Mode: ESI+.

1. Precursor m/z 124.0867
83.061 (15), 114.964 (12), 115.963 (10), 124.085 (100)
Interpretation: Best ion formula, uncertain: C6H10N3+. RT = 7.0 min

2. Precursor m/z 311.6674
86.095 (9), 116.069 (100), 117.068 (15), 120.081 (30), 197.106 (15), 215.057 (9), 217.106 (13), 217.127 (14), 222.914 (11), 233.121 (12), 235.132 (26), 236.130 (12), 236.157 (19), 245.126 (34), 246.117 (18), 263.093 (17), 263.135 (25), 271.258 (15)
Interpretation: Fragments with one fitting formula: 86.095 C5H12N+. No confident formula. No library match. RT = 3.2 min

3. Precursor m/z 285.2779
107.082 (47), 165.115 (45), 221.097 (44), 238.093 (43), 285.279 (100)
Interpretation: Best ion formula, uncertain: C18H37O2+. Much of the strong signal is not assigned to this ion. RT = 6.2 min

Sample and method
Organism: Staphylococcus aureus
MS platform: maXis
Extract: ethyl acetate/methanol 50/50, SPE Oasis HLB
Material: bacterial isolate extract
Clinical group: atopic dermatitis
Data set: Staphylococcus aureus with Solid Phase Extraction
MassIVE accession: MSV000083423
